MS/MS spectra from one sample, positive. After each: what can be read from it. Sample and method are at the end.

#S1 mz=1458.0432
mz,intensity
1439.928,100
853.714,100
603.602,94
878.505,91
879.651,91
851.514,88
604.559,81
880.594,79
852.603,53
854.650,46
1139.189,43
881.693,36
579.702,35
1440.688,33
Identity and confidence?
Ion formula probably C81H151O17P2+. This ion alone may not settle the call. Some main peaks are unassigned, so the spectrum may be mixed. RT 67.8 min.

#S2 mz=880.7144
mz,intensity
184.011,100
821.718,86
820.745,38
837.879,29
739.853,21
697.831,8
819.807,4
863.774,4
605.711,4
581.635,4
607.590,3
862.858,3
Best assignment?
Composition C50H100NNaO7P+; not identified further. This ion alone may not settle the call. RT 67.8 min.

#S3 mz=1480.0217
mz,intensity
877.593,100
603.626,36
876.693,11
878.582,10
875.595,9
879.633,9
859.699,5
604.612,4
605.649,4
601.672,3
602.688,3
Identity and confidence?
Ion formula probably C81H150NaO17P2+. A better scan would help confirm this. Some main peaks are unassigned, so the spectrum may be mixed. RT 67.9 min.

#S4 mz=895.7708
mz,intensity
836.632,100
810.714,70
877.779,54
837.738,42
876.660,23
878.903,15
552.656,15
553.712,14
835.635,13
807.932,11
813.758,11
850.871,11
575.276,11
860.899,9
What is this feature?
Ion formula probably C53H103N2O8+. This ion alone may not settle the call. RT 68.2 min.

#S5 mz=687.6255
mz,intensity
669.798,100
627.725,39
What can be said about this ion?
Ion formula probably C43H84NaO4+. This ion alone may not settle the call. RT 68.2 min.

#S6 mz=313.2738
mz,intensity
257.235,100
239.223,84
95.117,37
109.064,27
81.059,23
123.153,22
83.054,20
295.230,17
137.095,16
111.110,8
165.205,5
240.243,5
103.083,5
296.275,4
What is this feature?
Ion formula probably C19H37O3+. A better scan would help confirm this. Some main peaks are unassigned, so the spectrum may be mixed. RT 68.2 min.

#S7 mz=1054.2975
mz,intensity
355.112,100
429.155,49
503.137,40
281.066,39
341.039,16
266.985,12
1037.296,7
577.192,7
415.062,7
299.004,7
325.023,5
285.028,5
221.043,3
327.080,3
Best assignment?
Likely siloxane background ion. A better scan would help confirm this. Confidence 0.93. RT 68.3 min.

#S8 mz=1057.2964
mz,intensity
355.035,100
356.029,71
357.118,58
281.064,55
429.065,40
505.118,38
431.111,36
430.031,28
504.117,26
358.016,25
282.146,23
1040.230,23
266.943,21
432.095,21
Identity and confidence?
Likely siloxane background ion. A better scan would help confirm this. Confidence 0.93. RT 68.3 min.

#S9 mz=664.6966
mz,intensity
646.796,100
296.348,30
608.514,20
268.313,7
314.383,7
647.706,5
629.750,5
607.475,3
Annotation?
Composition C44H90NO2+; not identified further. A better scan would help confirm this. Some main peaks are unassigned, so the spectrum may be mixed. RT 68.3 min.

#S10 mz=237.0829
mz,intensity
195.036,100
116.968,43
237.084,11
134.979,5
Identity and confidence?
Likely calcium adduct ion: CaC8H21O3S+. Confidence 0.93. RT 68.4 min.

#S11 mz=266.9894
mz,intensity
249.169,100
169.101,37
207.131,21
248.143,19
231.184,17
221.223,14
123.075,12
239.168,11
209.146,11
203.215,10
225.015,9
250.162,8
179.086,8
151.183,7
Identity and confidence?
Likely inorganic or metal-containing ion. A better scan would help confirm this. Confidence 0.78. RT 68.4 min.

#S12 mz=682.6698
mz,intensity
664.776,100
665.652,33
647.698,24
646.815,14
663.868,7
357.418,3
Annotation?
Ion formula probably C43H88NO4+. RT 68.5 min.

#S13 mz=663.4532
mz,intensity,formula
495.266,100,C30H40O4P+ loss of C12H24
551.329,72,C34H48O4P+ loss of C8H16
607.392,18,C38H56O4P+ loss of C4H8
439.204,13,C26H32O4P+
340.357,4,
97.101,3,
Identity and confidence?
Likely Tris(2,4-di-tert-butylphenyl)phosphate, CC(C)(C)c1ccc(OP(=O)(Oc2ccc(C(C)(C)C)cc2C(C)(C)C)Oc2ccc(C(C)(C)C)cc2C(C)(C)C)c(C(C)(C)C)c1 or a close isomer (C42H63O4P, [M+H]+). Class: Organic phosphoric acids and derivatives. Confidence 0.75. RT 68.7 min.
Structure candidates for C42H63O4P [M+H]+, most likely first: Tris(2,4-di-tert-butylphenyl)phosphate, CC(C)(C)c1ccc(OP(=O)(Oc2ccc(C(C)(C)C)cc2C(C)(C)C)Oc2ccc(C(C)(C)C)cc2C(C)(C)C)c(C(C)(C)C)c1, p=0.40 | tris(3,5-ditert-butylphenyl) phosphate, CC(C)(C)c1cc(OP(=O)(Oc2cc(C(C)(C)C)cc(C(C)(C)C)c2)Oc2cc(C(C)(C)C)cc(C(C)(C)C)c2)cc(C(C)(C)C)c1, p=0.04 | none of these, p=0.56

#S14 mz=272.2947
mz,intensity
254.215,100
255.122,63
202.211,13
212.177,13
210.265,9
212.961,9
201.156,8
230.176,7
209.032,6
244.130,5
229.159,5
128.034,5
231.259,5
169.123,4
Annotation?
Ion formula probably C17H38NO+. A better scan would help confirm this. Some main peaks are unassigned, so the spectrum may be mixed. RT 68.8 min.

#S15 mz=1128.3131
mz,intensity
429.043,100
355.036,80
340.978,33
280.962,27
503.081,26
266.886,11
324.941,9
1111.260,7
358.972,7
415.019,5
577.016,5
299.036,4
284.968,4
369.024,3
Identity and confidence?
Likely siloxane background ion. A better scan would help confirm this. Confidence 0.93. RT 68.9 min.

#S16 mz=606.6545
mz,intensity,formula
606.656,100,C41H84NO+ (precursor)
284.295,25,C18H38NO+
340.358,23,C22H46NO+
356.390,4,C23H50NO+
300.327,4,C19H42NO+
312.327,1,
Which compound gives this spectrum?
Ion formula probably C41H84NO+. Confidence 0.67. RT 69.0 min.
Structure candidates for C41H83NO [M+H]+, most likely first: CCCCCCCCCCCCCCCCCCCCCC(=O)NCCCCCCCCCCCCCCCCCCC (in silico), p=0.07 | CCCCCCCCCCCCCCCCCCCCCCCNC(=O)CCCCCCCCCCCCCCCCC (in silico), p=0.05 | none of these, p=0.88

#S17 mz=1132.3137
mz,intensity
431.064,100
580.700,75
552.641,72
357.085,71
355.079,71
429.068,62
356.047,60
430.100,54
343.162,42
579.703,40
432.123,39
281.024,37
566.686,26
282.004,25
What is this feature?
Likely siloxane background ion. A better scan would help confirm this. Confidence 0.93. RT 69.0 min.

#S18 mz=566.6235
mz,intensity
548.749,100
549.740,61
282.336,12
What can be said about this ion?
Likely inorganic or metal-containing ion. Confidence 0.80. RT 69.1 min.

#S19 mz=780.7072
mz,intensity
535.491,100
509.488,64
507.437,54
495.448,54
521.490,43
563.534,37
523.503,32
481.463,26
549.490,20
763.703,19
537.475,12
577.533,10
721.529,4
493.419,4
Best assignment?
Composition C48H94NO6+; not identified further. RT 69.1 min.

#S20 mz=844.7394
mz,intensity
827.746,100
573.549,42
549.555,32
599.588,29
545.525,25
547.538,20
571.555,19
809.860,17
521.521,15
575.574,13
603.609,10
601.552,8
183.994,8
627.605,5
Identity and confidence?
Ion formula probably C53H98NO6+. RT 69.2 min.

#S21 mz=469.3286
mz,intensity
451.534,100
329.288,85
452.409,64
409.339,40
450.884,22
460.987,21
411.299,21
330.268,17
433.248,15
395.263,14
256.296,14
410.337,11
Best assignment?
Ion formula probably C28H46NaO4+. This ion alone may not settle the call. RT 69.2 min.

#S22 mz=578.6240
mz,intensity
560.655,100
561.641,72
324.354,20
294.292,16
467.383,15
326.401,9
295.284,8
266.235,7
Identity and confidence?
Composition C39H80NO+; not identified further. A better scan would help confirm this. RT 69.2 min.

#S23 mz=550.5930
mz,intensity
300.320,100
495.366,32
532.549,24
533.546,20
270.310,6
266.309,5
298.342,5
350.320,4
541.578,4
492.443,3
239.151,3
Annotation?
Composition C37H76NO+; not identified further. A better scan would help confirm this. RT 69.2 min.

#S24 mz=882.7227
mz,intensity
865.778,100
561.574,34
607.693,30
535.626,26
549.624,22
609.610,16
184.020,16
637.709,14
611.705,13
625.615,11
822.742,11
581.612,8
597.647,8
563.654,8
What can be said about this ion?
Ion formula probably C52H99NO7P+. The selected precursor is its M+2 isotope peak. RT 69.3 min.

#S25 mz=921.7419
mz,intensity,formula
576.538,100,
575.555,96,
904.780,44,
622.528,15,
903.762,14,
650.573,13,
649.546,11,C39H74N2O3P+
621.569,10,C35H78N2O4P+
311.195,9,
293.165,4,C19H21N2O+
312.179,4,
861.726,4,
574.737,3,
What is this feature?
Ion formula probably C54H102N2O7P+. This ion alone may not settle the call. Confidence 0.57. RT 69.3 min.

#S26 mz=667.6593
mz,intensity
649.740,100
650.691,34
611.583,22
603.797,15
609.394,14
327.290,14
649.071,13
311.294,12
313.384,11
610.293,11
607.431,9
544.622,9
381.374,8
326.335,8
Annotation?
Ion formula probably C43H87O4+. A better scan would help confirm this. RT 69.4 min.

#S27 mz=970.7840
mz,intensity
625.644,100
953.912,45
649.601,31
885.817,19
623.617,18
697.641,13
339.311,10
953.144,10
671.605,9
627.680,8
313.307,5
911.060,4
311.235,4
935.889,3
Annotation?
Composition C63H104NO6+; not identified further. A better scan would help confirm this. RT 69.4 min.

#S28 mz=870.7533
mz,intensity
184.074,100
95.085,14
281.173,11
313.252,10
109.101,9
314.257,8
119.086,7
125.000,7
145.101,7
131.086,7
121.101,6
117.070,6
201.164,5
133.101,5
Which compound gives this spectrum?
Small ions: 145.101 C11H13+, 133.101 C10H13+, 131.086 C10H11+, 121.101 C9H13+, 119.086 C9H11+, 117.070 C9H9+, 109.101 C8H13+, 95.085 C7H11+. RT 69.5 min.

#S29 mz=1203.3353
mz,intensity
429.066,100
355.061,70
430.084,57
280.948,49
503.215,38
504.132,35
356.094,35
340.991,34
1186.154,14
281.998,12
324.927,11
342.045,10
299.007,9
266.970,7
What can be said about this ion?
Likely siloxane background ion. A better scan would help confirm this. Confidence 0.93. RT 69.6 min.

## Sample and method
Sample origin: Homo sapiens
Instrument: LTQ Orbitrap Velos
Time: 0 hours
Treatment: MERS-CoV delta16 mutant infection
Material: Calu-3 2B4 cells
Method: lipidomics, positive mode
Dataset: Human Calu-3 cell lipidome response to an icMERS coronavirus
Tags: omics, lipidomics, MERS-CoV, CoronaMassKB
